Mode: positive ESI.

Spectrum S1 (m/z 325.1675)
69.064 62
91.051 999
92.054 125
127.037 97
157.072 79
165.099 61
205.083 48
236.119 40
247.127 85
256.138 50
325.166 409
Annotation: Tentative formulas, best first: C15H25N4O2S+ 0.11. Retention 119 s.

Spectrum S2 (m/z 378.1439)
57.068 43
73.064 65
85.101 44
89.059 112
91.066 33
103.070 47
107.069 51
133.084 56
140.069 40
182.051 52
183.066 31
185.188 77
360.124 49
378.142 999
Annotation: Low-mass fragments fit 107.069 C4H11O3+, 89.059 C4H9O2+, 85.101 C6H13+. Often a marker: 89.059 (polyethylene glycol unit); isomers are possible. Retention 141 s.

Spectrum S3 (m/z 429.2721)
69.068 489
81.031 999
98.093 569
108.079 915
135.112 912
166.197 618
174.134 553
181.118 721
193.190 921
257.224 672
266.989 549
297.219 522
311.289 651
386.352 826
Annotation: Low-mass fragments fit 69.068 C5H9+. Retention 180 s.

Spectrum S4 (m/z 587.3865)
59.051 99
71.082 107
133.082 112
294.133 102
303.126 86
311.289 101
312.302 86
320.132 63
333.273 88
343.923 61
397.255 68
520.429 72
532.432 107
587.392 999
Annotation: Not annotated. Retention 184 s.

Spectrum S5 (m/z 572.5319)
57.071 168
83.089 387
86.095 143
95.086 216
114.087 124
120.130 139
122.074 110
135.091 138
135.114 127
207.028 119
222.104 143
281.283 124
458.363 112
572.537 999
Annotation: Low-mass fragments fit 95.086 C7H11+, 86.095 C5H12N+, 57.071 C4H9+. Often a marker: 86.095 (leucine or isoleucine immonium); isomers are possible. Retention 217 s.

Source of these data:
Source: Antarctic bacteria
MS platform: Agilent QTOF
Data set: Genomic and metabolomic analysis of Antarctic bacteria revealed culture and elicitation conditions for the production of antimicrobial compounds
Keywords: Metabolome, Antarctic, Bacteria
MassIVE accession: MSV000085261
